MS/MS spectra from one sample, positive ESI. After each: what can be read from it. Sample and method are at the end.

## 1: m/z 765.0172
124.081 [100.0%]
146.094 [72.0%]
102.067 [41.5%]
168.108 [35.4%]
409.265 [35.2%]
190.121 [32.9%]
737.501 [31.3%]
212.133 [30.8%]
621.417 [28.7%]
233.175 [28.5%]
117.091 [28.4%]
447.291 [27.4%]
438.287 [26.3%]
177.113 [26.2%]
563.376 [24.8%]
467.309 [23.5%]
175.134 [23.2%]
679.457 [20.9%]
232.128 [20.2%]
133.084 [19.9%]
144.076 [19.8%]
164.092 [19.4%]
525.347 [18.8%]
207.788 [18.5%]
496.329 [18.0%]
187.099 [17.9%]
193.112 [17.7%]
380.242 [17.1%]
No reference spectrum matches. Formula: undetermined. Fragments with one fitting formula: 144.076 C5H10N3O2+. Eluted at 9.4 min.

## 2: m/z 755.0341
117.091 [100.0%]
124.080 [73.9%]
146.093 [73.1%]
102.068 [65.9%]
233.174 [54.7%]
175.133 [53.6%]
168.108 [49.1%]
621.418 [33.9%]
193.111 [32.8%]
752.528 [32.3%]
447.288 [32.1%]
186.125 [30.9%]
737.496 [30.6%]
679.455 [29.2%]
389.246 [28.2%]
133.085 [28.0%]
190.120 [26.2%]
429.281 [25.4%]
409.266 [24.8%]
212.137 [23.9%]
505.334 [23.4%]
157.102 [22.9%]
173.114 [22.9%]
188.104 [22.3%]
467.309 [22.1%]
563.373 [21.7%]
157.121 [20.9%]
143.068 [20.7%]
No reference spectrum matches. Formula: undetermined. Fragments with one fitting formula: 157.102 C12H13+. Eluted at 9.4 min.

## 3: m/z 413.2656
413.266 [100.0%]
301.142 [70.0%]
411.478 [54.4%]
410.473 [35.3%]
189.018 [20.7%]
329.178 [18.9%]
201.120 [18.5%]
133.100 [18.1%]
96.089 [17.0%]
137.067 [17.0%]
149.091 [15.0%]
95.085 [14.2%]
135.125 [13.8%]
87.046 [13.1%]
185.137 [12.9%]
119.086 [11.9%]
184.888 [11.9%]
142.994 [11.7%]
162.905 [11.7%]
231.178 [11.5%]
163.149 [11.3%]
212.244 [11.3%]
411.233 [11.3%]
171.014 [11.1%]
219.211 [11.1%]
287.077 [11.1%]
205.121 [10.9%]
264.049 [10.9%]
Tentative composition C24H38NaO4+. Some main peaks are unassigned, so the spectrum may be mixed. Eluted at 9.5 min.

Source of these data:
Organism or sample type: Bacillus pumilus with Zea mays
MS platform: maXis
Preparation in this study: Rhizosphere extracted with 80% methanol; maXis QTOF, C18 column, positive mode, 5 µL injection.
Study design: Bacillus subtilis and Bacillus pumilus were inoculated with maize seed coat in soil and agar, and the rhizosphere was extracted with 80% methanol. The design compares inoculated samples with an LB-only control and soil-and-agar background.
Sample: method: C18 column, positive mode, maXis; treatment: Bacillus pumilus inoculation; extract: 80% methanol; material: maize rhizosphere
Data set: 2015 10 05 BacilliInteractions
Accession: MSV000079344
